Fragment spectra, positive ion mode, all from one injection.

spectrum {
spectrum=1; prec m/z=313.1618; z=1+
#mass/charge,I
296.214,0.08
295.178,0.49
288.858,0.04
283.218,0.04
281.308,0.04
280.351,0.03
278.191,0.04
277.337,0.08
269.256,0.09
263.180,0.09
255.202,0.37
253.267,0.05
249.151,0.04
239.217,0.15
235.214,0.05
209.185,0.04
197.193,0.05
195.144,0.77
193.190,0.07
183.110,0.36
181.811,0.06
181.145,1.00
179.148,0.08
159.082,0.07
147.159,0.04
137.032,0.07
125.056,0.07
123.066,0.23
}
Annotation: Best ion formula, uncertain: C14H26NaO6+. A better scan would help confirm this. Much of the strong signal is not assigned to this ion. It comes off at 4.1 min.

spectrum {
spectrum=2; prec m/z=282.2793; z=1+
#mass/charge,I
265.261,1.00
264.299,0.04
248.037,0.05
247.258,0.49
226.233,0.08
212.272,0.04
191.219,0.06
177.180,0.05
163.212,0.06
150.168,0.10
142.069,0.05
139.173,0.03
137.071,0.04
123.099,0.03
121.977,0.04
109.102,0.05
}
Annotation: Composition C18H36NO+; not identified further. A better scan would help confirm this. Much of the strong signal is not assigned to this ion. It comes off at 3.6 min.

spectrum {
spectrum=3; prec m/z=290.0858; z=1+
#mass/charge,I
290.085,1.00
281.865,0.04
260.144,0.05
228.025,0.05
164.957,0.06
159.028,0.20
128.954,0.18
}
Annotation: Best ion formula, uncertain: C10H13N5NaO4+. Another ion of the same compound would help confirm this. It comes off at 3.5 min.

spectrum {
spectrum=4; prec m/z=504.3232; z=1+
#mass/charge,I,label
487.296,0.18,C29H44O4P+ (loss of NH3)
431.234,0.63,C25H36O4P+ (loss of C4H11N)
375.171,1.00,C21H28O4P+ (loss of C8H19N)
327.674,0.03,
319.107,0.04,
254.144,0.04,
128.953,0.05,
}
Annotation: Best ion formula, uncertain: C29H47NO4P+. Confidence 0.59. It comes off at 4.6 min.
Structure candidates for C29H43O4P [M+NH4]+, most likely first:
  0.47 CC(C)(C)c1cc2c(c(C(C)(C)C)c1)OP(=O)(O)Oc1c(cc(C(C)(C)C)cc1C(C)(C)C)C2
  0.53 other

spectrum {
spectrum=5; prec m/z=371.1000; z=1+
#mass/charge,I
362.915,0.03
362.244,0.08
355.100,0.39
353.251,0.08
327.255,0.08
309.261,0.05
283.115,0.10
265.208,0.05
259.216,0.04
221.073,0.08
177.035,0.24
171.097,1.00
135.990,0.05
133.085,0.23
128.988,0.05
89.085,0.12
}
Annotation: Reads as siloxane background ion. A better scan would help confirm this. Confidence 0.87. It comes off at 3.8 min.

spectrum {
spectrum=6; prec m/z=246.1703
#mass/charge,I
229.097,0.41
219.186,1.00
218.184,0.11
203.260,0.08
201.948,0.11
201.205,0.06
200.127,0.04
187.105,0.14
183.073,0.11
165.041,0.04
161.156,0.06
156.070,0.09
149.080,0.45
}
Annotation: Best ion formula, uncertain: C12H24NO4+. A better scan would help confirm this. Much of the strong signal is not assigned to this ion. It comes off at 4.1 min.

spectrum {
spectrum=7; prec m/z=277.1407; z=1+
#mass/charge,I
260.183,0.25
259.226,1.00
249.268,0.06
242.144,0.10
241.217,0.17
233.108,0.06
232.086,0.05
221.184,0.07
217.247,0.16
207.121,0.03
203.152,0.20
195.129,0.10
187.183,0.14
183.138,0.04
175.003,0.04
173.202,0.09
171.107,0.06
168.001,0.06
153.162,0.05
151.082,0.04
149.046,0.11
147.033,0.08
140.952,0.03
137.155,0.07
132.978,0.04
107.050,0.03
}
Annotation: Best ion formula, uncertain: C14H22NaO4+. A better scan would help confirm this. Much of the strong signal is not assigned to this ion. It comes off at 4.6 min.

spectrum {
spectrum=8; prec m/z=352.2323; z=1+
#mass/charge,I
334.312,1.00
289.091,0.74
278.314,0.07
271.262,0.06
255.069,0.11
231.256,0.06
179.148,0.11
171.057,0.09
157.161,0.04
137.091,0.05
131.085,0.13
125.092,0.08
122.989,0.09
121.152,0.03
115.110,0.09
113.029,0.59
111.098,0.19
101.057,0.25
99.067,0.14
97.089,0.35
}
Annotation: Composition C16H34NO7+; not identified further. A better scan would help confirm this. Much of the strong signal is not assigned to this ion. It comes off at 4.3 min.

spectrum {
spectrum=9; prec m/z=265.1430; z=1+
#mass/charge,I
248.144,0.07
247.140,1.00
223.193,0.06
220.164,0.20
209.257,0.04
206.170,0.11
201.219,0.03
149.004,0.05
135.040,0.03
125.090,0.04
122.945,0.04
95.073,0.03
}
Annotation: Best ion formula, uncertain: C15H21O4+. Much of the strong signal is not assigned to this ion. It comes off at 4.2 min.

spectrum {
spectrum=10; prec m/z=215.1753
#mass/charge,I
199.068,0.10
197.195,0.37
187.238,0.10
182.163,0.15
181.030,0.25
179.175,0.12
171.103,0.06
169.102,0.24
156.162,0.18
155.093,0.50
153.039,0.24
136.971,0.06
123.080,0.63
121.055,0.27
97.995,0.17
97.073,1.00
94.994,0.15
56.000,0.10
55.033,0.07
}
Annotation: Composition C11H23N2O2+; not identified further. A better scan would help confirm this. Much of the strong signal is not assigned to this ion. It comes off at 4.1 min.

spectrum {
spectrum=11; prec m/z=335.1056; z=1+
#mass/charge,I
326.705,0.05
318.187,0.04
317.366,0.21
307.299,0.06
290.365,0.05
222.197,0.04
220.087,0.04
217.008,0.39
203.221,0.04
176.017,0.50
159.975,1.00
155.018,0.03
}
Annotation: Composition C16H19N2O4S+; not identified further. A better scan would help confirm this. Much of the strong signal is not assigned to this ion. It comes off at 3.9 min.

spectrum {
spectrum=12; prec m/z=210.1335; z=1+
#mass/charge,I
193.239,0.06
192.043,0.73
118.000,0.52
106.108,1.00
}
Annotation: Best ion formula, uncertain: C8H20NO5+. A better scan would help confirm this. Much of the strong signal is not assigned to this ion. It comes off at 3.4 min.

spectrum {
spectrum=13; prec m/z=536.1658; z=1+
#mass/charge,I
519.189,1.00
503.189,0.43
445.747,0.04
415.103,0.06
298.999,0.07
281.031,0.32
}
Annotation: Reads as siloxane background ion. A better scan would help confirm this. Confidence 0.93. It comes off at 3.7 min.

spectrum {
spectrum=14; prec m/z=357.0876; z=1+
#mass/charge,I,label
339.292,0.04,
313.105,0.14,
253.261,0.05,
239.105,0.04,
198.028,1.00,C10H7NaO3+•
182.012,0.22,
181.010,0.16,
}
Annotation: [M+Na]+ of C16H18N2O4S; probably Penicillin G, CC1(C)SC2C(NC(=O)Cc3ccccc3)C(=O)N2C1C(=O)O or a near isomer. Class: Peptidomimetics. A better scan would help confirm this. Confidence 0.83. It comes off at 3.9 min.
Structure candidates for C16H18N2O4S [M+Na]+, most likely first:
  0.83 Penicillin G, CC1(C)SC2C(NC(=O)Cc3ccccc3)C(=O)N2C1C(=O)O
  0.17 other

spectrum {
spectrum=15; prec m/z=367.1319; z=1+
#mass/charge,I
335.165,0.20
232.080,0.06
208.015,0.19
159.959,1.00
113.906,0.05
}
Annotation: Composition C17H23N2O5S+; not identified further. A better scan would help confirm this. It comes off at 3.9 min.

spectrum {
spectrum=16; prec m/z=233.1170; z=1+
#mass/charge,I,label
233.117,0.40,C14H17O3+ (precursor)
205.122,1.00,C13H17O2+ (loss of CO)
149.060,0.77,C9H9O2+ (loss of C5H8O)
121.028,0.03,
}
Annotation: [M+H-H2O]+ of C14H18O4; a weak lead is 5-(4-ethoxyphenyl)-3-methyl-5-oxopentanoic acid, CCOc1ccc(C(=O)CC(C)CC(=O)O)cc1 or something close to it. Confidence 0.52. It comes off at 4.5 min.
Structure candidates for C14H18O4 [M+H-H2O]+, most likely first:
  0.38 5-(4-ethoxyphenyl)-3-methyl-5-oxopentanoic acid, CCOc1ccc(C(=O)CC(C)CC(=O)O)cc1
  0.62 other

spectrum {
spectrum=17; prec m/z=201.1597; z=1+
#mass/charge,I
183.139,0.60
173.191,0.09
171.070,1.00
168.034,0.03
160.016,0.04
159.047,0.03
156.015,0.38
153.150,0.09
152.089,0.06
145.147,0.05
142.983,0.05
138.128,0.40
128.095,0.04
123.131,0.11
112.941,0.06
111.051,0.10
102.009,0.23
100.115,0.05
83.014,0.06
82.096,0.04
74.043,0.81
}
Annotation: Small ions: 138.128 C9H16N+. It comes off at 3.9 min.

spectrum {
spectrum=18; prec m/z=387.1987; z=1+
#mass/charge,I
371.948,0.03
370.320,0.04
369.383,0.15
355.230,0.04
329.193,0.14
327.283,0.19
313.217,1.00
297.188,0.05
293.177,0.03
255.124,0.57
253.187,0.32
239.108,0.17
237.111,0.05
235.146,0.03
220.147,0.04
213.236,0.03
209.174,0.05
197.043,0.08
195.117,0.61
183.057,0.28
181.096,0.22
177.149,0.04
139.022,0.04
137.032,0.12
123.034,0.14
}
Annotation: Best ion formula, uncertain: C17H32NaO8+. A better scan would help confirm this. Much of the strong signal is not assigned to this ion. It comes off at 4.0 min.

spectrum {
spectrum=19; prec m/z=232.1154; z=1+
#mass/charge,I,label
232.116,1.00,C8H19NNaO5+ (precursor)
173.081,0.18,C8H13O4+ (loss of H6NNaO)
144.102,0.02,C7H14NO2+ (loss of CH5NaO3)
}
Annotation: Tentatively bis-tris, OCCN(CCO)C(CO)(CO)CO (C8H19NO5, [M+Na]+). Class: Organonitrogen compounds. Another ion of the same compound would help confirm this. Confidence 0.58. It comes off at 3.4 min.

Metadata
Sample origin: Homo sapiens
MS platform: LTQ Orbitrap Velos
Study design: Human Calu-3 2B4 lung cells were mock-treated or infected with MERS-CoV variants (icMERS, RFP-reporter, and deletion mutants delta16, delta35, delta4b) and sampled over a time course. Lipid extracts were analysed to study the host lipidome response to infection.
Preparation in this study: MPLEx chloroform/methanol extraction; lipid (organic) phase dried and analysed by LC-MS/MS in positive mode on an LTQ Orbitrap Velos.
Run details: method: lipidomics, positive mode; time: 24 hours; treatment: mock infection; material: Calu-3 2B4 cells
Study: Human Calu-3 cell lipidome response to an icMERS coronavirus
